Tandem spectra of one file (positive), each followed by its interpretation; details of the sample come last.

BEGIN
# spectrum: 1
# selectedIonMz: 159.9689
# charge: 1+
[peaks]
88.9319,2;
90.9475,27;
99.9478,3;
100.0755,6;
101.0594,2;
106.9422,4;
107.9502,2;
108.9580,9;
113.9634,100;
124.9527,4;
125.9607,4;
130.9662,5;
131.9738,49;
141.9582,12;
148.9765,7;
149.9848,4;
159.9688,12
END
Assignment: Likely inorganic or metal-containing ion. tR 1.5 min.

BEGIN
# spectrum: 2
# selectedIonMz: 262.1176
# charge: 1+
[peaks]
85.0394,10 = C3H5N2O+;
115.0863,3;
120.0804,4;
130.0648,18 = C9H8N+;
132.0804,33 = C9H10N+;
146.0596,16 = C9H8NO+;
159.0913,8 = C10H11N2+;
170.0595,6 = C11H8NO+;
171.0912,4 = C11H11N2+;
187.0860,11 = C11H11N2O+;
188.0700,100 = C11H10NO2+;
198.1015,4 = C12H12N3+;
199.0858,4 = C12H11N2O+;
205.0966,32 = C11H13N2O2+;
216.1127,27 = C12H14N3O+;
217.1335,3;
244.1074,15 = C13H14N3O2+;
262.1179,22 = C13H16N3O3+ precursor
END
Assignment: [M+H]+ of C13H15N3O3; a weak lead is Glycyl-tryptophan, NCC(=O)NC(Cc1c[nH]c2ccccc12)C(=O)O or something close to it. tR 1.5 min.
Candidates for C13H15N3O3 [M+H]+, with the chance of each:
  Glycyl-tryptophan, NCC(=O)NC(Cc1c[nH]c2ccccc12)C(=O)O: 0.68
  not listed: 0.32

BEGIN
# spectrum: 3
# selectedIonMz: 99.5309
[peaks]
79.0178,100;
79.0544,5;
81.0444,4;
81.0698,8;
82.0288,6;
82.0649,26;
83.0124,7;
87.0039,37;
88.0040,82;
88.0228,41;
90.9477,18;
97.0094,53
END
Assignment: Unknown. tR 1.5 min.

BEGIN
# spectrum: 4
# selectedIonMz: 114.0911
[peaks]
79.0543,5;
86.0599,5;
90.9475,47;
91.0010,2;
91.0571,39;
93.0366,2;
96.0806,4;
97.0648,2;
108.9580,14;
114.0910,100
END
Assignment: Ion formula C6H12NO+; adduct and structure open. tR 1.5 min.

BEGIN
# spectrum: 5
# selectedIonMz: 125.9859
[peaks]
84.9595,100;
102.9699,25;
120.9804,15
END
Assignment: Probably not a sample metabolite as such: calcium adduct ion, CaC3H4NO2+. tR 1.6 min.

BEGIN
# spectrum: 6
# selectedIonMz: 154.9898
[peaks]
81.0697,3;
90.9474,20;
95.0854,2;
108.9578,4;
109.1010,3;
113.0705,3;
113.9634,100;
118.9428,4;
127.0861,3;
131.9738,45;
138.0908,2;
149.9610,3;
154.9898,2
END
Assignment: Likely inorganic or metal-containing ion. tR 1.6 min.

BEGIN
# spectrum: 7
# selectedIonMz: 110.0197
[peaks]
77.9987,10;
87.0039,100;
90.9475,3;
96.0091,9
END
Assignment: Probably not a sample metabolite as such: magnesium adduct ion, MgC2H4N3O+. tR 1.7 min.

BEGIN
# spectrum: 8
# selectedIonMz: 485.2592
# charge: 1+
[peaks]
84.0442,21 = C4H6NO+;
86.0962,37 = C5H12N+;
102.0910,6 = C5H12NO+;
129.0654,6 = C5H9N2O2+;
132.1015,52 = C6H14NO2+;
141.0654,5 = C6H9N2O2+;
197.1278,78 = C10H17N2O2+;
225.1228,9 = C11H17N2O3+;
243.1331,100 = C11H19N2O4+
END
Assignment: Tentative composition C22H37N4O8+. tR 1.9 min.

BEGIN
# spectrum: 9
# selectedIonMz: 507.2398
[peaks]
86.0598,27 = C4H8NO+;
86.0962,26 = C5H12N+;
101.0705,4 = C4H9N2O+;
110.0709,7 = C5H8N3+;
115.0863,16 = C5H11N2O+;
120.0804,22 = C8H10N+;
127.0862,17 = C6H11N2O+;
129.1025,14 = C6H13N2O+;
143.0810,10 = C6H11N2O2+;
143.1177,9 = C7H15N2O+;
147.0762,4 = C5H11N2O3+;
152.0314,7 = C5H7NNaO3+;
155.0810,11 = C7H11N2O2+;
169.1332,9 = C9H17N2O+;
171.0761,18 = C7H11N2O3+;
212.1397,13;
265.1151,100 = C11H18N2NaO4+;
422.2181,5
END
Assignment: Ion C22H36N4NaO8+, likely [2M+Na]+ of C11H18N2O4; structure open. This ion alone may not settle the call. tR 1.9 min.

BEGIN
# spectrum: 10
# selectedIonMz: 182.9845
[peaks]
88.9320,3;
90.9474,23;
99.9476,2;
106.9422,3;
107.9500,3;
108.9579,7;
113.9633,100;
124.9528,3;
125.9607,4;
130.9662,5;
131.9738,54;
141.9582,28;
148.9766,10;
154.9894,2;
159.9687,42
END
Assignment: Probably not a sample metabolite as such: iron adduct ion, FeC5H7N2O2+. tR 1.9 min.

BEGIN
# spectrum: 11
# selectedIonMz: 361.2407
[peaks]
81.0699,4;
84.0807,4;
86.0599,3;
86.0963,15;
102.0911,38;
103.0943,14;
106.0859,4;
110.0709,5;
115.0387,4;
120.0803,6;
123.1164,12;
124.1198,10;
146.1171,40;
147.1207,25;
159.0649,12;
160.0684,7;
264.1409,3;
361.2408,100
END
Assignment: Ion C18H34NO6+, likely [M+H]+ of C18H33NO6; structure open. What was isolated is the M+1 isotope of that ion. tR 1.9 min.

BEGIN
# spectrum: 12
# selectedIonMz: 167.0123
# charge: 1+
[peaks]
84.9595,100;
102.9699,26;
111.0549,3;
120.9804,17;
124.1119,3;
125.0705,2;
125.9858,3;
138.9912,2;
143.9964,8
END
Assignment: Likely inorganic or metal-containing ion. tR 2.0 min.

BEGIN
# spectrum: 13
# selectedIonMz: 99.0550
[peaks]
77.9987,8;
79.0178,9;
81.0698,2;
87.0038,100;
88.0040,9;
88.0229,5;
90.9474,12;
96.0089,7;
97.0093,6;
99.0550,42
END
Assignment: Ion formula C4H7N2O+; adduct and structure open. This scan alone may not settle the call. Some main peaks are unassigned, so the spectrum may be mixed. tR 2.0 min.

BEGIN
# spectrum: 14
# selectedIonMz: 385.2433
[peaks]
81.0698,9 = C6H9+;
84.0807,15 = C5H10N+;
86.0963,26 = C5H12N+;
102.0911,100 = C5H12NO+;
103.0943,6;
116.0705,6 = C5H10NO2+;
123.1165,17 = C9H15+;
127.0863,5 = C6H11N2O+;
128.1067,5 = C7H14NO+;
129.1017,6 = C6H13N2O+;
155.0811,6 = C7H11N2O2+;
169.1330,26 = C9H17N2O+;
197.1274,13 = C10H17N2O2+;
202.1068,14 = C9H16NO4+;
215.1379,7 = C10H19N2O3+;
229.1550,6 = C11H21N2O3+;
254.1498,4 = C12H20N3O3+;
272.1590,5 = C12H22N3O4+
END
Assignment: Tentative composition C18H33N4O5+. This scan alone may not settle the call. tR 2.0 min.

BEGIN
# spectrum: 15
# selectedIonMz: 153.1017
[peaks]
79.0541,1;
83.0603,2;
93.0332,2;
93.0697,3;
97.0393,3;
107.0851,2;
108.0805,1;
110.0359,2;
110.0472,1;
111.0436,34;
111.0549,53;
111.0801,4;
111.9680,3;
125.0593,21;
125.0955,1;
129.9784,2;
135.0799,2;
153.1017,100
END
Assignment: Ion formula C8H13N2O+; adduct and structure open. tR 2.0 min.

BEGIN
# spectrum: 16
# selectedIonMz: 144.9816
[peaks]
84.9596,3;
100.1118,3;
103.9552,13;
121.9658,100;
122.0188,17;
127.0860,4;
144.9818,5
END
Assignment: Likely inorganic or metal-containing ion. tR 2.0 min.

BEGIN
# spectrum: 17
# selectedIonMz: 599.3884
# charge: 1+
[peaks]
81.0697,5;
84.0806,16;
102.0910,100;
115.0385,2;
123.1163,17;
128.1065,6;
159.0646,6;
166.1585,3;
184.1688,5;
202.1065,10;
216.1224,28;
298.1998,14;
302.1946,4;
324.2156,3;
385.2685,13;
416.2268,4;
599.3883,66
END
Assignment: Small ions: 123.1163 C9H15+, 84.0806 C5H10N+, 81.0697 C6H9+. Candidate ion formulas, none certain: C31H55N2O9+, score 0.30. tR 2.0 min.

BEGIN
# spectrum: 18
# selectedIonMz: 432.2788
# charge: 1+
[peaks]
86.0599,5;
86.0963,11;
87.0439,6 = C4H7O2+;
89.0595,100 = C4H9O2+ from *CCOCCO;
107.0700,4;
110.0709,3;
120.0805,5;
133.0855,82 = C6H13O3+ from *CCOCCOCCO;
171.0766,2;
177.1118,24 = C8H17O4+ from *CCOCCOCCOCCO;
221.1378,3;
283.1739,3;
327.2006,3;
371.2278,3;
415.2524,23 = C18H39O10+
END
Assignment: Likely Nonaethylene glycol, OCCOCCOCCOCCOCCOCCOCCOCCOCCO (C18H38O10, [M+NH4]+). tR 2.0 min.
Candidates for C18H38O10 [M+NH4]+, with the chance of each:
  Nonaethylene glycol, OCCOCCOCCOCCOCCOCCOCCOCCOCCO: 0.87
  not listed: 0.13

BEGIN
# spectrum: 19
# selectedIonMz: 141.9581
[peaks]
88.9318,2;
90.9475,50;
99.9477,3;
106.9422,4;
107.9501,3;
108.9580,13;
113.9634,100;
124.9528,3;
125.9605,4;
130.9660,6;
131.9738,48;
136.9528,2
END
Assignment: Likely inorganic or metal-containing ion. tR 2.1 min.

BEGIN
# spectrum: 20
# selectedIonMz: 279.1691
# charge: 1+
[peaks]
86.0963,100 = C5H12N+;
120.0805,79 = C8H10N+;
132.1017,2;
166.0858,14 = C9H12NO2+;
233.1651,2;
279.1694,10 = C15H23N2O3+ precursor
END
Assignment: [M+H]+ of C15H22N2O3; a weak lead is H-Leu-Phe-OH, CC(C)CC(N)C(=O)NC(Cc1ccccc1)C(=O)O or something close to it. tR 2.1 min.
Candidates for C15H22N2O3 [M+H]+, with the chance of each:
  H-Leu-Phe-OH, CC(C)CC(N)C(=O)NC(Cc1ccccc1)C(=O)O: 0.53
  H-Ile-Phe, CCC(C)C(N)C(=O)NC(Cc1ccccc1)C(=O)O: 0.06
  not listed: 0.41

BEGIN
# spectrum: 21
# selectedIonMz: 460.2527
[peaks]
81.0698,8 = C6H9+;
84.0806,8 = C5H10N+;
86.0963,4;
99.0438,7 = C5H7O2+;
101.0230,8 = C4H5O3+;
102.0910,7 = C5H12NO+;
115.0387,5 = C5H7O3+;
123.1164,24 = C9H15+;
145.0492,5 = C6H9O4+;
159.0645,2;
189.0751,20 = C8H13O5+;
206.1016,4;
216.1225,11 = C10H18NO4+;
246.1328,100 = C11H20NO5+;
272.1477,4;
460.2541,45 = C22H38NO9+ precursor
END
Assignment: Ion C22H38NO9+, likely [M+H]+ of C22H37NO9; structure open. tR 2.1 min.
Candidates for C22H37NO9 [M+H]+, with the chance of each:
  COC(=O)CCC(=O)OC1CC(C)(C)N(CCOC(=O)CCC(=O)OCCO)C(C)(C)C1 (in silico): 0.20
  not listed: 0.80

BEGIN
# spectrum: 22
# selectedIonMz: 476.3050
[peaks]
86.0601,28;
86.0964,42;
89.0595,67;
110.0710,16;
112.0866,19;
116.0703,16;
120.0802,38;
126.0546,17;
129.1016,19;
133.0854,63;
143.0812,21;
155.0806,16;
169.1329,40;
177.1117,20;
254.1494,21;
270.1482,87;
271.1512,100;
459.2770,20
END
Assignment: Tentative composition C20H46NO11+. This scan alone may not settle the call. tR 2.1 min.

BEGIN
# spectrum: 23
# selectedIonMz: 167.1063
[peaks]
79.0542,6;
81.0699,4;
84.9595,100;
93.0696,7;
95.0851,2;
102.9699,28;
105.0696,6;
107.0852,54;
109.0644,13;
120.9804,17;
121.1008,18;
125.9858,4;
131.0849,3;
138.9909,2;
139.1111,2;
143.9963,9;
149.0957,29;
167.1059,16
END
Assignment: Ion formula C10H15O2+; adduct and structure open. May be an in-source fragment. tR 2.2 min.

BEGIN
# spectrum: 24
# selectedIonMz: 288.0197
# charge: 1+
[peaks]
92.0491,5 = C6H6N+;
93.0525,5;
108.0441,37 = C6H6NO+;
109.0474,38;
110.0597,2;
111.0630,3;
132.0133,4;
156.0109,83 = C6H6NO2S+;
157.0144,100;
158.0063,11;
159.0099,14 = C6H7O3S+;
288.0192,38 = C10H11ClN3O3S+ precursor
END
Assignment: Ion formula C10H11ClN3O3S+; adduct and structure open. tR 2.3 min.

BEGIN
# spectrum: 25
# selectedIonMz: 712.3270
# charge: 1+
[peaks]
86.0598,8 = C4H8NO+;
86.0962,9 = C5H12N+;
136.0753,100 = C8H10NO+;
171.0759,7 = C7H11N2O3+;
193.0963,8 = C10H13N2O2+;
197.1274,5 = C10H17N2O2+;
205.0967,5 = C11H13N2O2+;
221.0917,5 = C11H13N2O3+;
223.1070,13 = C11H15N2O3+;
225.1227,5 = C11H17N2O3+;
251.1016,4;
308.1228,4;
312.1535,5 = C14H22N3O5+;
429.2131,9 = C22H29N4O5+;
447.2212,5;
457.2061,6;
475.2174,7 = C23H31N4O7+;
532.2383,20 = C25H34N5O8+
END
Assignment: Ion C34H46N7O10+, likely [M+H]+ of C34H45N7O10; structure open. tR 2.3 min.
Candidates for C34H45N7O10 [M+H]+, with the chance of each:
  CC(C)CC(NC(=O)C1CCC(=O)N1)C(=O)NC(CO)C(=O)NC(Cc1ccc(O)cc1)C(=O)NCC(=O)NC(Cc1ccc(O)cc1)C(N)=O (in silico): 0.11
  CCC(C)C(NC(=O)C1CCC(=O)N1)C(=O)NC(CO)C(=O)NC(Cc1ccc(O)cc1)C(=O)NCC(=O)NC(Cc1ccc(O)cc1)C(N)=O (in silico): 0.03
  not listed: 0.86

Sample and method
Source: Homo sapiens
MS platform: Q Exactive
Material: tooth powder
Extract: methanol-water (1:1)
Method: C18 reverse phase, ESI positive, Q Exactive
Clinical group: no disease reported
Study: phase2 1000 teeth
